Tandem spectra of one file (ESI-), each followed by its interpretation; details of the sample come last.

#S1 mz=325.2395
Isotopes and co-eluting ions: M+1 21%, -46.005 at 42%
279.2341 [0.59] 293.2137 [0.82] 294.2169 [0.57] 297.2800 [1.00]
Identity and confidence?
Composition C19H33O4-; not identified further. Much of the strong signal is not assigned to this ion. Retention 8.7 min.

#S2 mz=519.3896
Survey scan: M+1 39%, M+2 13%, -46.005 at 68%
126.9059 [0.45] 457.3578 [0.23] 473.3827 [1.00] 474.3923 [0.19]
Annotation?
Best ion formula, uncertain: C28H55O8-. Retention 9.4 min.

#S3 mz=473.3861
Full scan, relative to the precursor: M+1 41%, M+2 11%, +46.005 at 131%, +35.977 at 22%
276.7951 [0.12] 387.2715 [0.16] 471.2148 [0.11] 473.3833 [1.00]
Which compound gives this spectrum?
Best ion formula, uncertain: C27H53O6-. Another ion of the same compound would help confirm this. Retention 9.2 min.

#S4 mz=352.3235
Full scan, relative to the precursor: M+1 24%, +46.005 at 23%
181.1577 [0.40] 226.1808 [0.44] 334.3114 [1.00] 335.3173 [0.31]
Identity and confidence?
C22H42NO2-; most likely C22H43NO2 as [M-H]-. No structure assigned. This scan alone may not settle the call. Retention 8.8 min.
Peak assignments: 334.3114: C22H40NO- (H2O lost); 226.1808: C13H24NO2- (C9H18 lost)

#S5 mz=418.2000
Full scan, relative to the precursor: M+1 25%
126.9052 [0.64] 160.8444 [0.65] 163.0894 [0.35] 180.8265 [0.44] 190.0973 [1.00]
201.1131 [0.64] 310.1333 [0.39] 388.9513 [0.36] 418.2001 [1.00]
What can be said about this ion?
Composition C22H24N7O2-; not identified further. This scan alone may not settle the call. Retention 5.4 min.

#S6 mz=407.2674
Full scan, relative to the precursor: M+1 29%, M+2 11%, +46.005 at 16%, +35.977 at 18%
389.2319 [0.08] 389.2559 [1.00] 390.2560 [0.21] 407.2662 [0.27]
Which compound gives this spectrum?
Best ion formula, uncertain: C21H35N4O4-. Retention 8.8 min.
Peak assignments: 407.2662: C21H35N4O4- precursor; 389.2559: C21H33N4O3- (H2O lost)

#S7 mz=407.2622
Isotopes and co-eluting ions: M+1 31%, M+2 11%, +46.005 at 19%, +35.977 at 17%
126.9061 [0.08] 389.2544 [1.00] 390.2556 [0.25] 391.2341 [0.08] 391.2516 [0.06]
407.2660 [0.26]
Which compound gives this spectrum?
Best ion formula, uncertain: C24H39O3S-. This scan alone may not settle the call. Retention 9.0 min.

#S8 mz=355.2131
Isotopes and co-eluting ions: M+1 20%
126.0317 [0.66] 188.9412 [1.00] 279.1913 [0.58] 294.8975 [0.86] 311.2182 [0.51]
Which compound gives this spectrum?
Best ion formula, uncertain: C19H31O6-. This scan alone may not settle the call. Much of the strong signal is not assigned to this ion. Retention 7.4 min.

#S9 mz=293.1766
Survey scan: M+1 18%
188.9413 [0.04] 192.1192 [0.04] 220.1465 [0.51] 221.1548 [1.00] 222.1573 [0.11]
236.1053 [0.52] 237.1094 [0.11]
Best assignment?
[M-H]- of C17H26O4; a weak lead is CC(C)(C)C1=CC(O)(CCC(=O)O)C=C(C(C)(C)C)C1=O or something close to it. Likely class: Prenol lipids. Retention 5.4 min.
Peak assignments: 236.1053: C13H16O4-•; 221.1548: C14H21O2- (C3H4O2 lost); 220.1465: C14H20O2-•
Chance of each structure for C17H26O4 [M-H]-: CC(C)(C)C1=CC(O)(CCC(=O)O)C=C(C(C)(C)C)C1=O 0.44; 2-(3,5-ditert-butyl-4-hydroxyphenoxy)propanoic acid, CC(Oc1cc(C(C)(C)C)c(O)c(C(C)(C)C)c1)C(=O)O 0.10; other 0.46

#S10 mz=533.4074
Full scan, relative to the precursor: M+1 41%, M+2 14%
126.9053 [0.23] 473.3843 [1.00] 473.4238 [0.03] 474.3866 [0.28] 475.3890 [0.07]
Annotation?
Candidate ion formulas, none certain: C29H57O8-, score 0.17. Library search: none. Retention 9.6 min.

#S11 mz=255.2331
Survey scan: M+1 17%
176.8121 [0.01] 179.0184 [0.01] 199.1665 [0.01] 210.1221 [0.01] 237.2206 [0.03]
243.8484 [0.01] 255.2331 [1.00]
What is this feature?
Composition C16H31O2-; not identified further. This scan alone may not settle the call. Retention 9.0 min.

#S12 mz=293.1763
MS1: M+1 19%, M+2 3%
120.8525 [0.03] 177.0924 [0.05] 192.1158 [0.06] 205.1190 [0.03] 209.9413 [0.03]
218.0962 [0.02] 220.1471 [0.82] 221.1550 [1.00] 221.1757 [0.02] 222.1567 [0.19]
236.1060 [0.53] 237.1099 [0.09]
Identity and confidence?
[M-H]- of C17H26O4; a weak lead is CC(C)(C)C1=CC(O)(CCC(=O)O)C=C(C(C)(C)C)C1=O or something close to it. Retention 5.5 min.
Peak assignments: 236.1060: C13H16O4-•; 221.1550: C14H21O2- (C3H4O2 lost); 220.1471: C14H20O2-•; 177.0924: C11H13O2- (C6H12O2 lost)
Chance of each structure for C17H26O4 [M-H]-: CC(C)(C)C1=CC(O)(CCC(=O)O)C=C(C(C)(C)C)C1=O 0.44; 2-(3,5-ditert-butyl-4-hydroxyphenoxy)propanoic acid, CC(Oc1cc(C(C)(C)C)c(O)c(C(C)(C)C)c1)C(=O)O 0.10; other 0.46

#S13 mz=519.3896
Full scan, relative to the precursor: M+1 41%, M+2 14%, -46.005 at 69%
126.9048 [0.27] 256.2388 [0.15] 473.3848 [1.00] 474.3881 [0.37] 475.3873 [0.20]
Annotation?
Best ion formula, uncertain: C28H55O8-. This scan alone may not settle the call. Retention 9.5 min.
Peak assignments: 473.3848: C27H53O6- (CH2O2 lost)

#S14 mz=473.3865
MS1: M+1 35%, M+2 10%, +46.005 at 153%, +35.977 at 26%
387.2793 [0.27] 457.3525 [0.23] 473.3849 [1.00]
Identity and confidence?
Best ion formula, uncertain: C27H53O6-. Another ion of the same compound would help confirm this. Retention 9.5 min.

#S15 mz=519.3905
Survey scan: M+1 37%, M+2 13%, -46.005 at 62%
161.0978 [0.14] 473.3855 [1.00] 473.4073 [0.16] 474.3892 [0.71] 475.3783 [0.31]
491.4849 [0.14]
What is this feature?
Composition C28H55O8-; not identified further. This scan alone may not settle the call. Retention 9.5 min.

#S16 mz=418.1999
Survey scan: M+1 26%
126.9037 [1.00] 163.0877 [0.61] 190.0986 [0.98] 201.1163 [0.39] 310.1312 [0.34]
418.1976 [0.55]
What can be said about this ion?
C22H24N7O2-; most likely C22H25N7O2 as [M-H]-. No structure assigned. This scan alone may not settle the call. Retention 5.4 min.
Peak assignments: 418.1976: C22H24N7O2- precursor; 310.1312: C16H16N5O2- (C6H8N2 lost); 201.1163: C13H15NO-•; 190.0986: C10H12N3O-; 163.0877: C9H11N2O-
Chance of each structure for C22H25N7O2 [M-H]-: Cn1cc(-c2[nH]c3cc(NC(=O)C(N)C4CCCCC4)cc4c3c2C=NNC4=O)cn1 0.28; other 0.72

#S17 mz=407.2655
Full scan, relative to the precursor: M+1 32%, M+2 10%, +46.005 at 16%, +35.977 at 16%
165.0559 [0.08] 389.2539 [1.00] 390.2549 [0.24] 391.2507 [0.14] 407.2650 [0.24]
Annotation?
Best ion formula, uncertain: C20H39O8-. This scan alone may not settle the call. Retention 8.8 min.
Peak assignments: 407.2650: C20H39O8- precursor; 389.2539: C20H37O7- (H2O lost); 165.0559: C9H9O3-

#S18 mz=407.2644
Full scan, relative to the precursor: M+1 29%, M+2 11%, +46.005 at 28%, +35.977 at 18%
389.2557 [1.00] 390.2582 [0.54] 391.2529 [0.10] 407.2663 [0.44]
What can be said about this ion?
Best ion formula, uncertain: C24H39O3S-. This scan alone may not settle the call. Retention 9.4 min.

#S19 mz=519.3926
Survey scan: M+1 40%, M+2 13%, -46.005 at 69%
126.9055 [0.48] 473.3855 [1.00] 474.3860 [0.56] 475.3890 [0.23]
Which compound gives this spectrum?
Best ion formula, uncertain: C28H55O8-. Much of the strong signal is not assigned to this ion. Retention 9.7 min.

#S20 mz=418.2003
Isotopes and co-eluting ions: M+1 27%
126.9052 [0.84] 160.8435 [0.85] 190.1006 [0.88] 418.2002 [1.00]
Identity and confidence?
Composition C22H24N7O2-; not identified further. This scan alone may not settle the call. Retention 5.4 min.

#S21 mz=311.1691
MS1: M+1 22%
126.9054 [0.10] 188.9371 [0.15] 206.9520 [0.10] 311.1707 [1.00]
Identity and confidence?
Composition C17H27O3S-; not identified further. This scan alone may not settle the call. Retention 6.9 min.

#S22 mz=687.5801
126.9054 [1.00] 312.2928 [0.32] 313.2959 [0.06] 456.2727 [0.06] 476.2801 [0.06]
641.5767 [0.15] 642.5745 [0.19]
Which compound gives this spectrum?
Best ion formula, uncertain: C40H79O8-. This scan alone may not settle the call. Much of the strong signal is not assigned to this ion. The spectrum may be mixed. Retention 9.7 min.

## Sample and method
Source: Asparagopsis taxiformis
Mass spectrometer: Bruker timsTOF
Sample: material: gametophyte thalli; time: Summer; sampling year: 2022; site: Bat galim; sample source: sample
Project: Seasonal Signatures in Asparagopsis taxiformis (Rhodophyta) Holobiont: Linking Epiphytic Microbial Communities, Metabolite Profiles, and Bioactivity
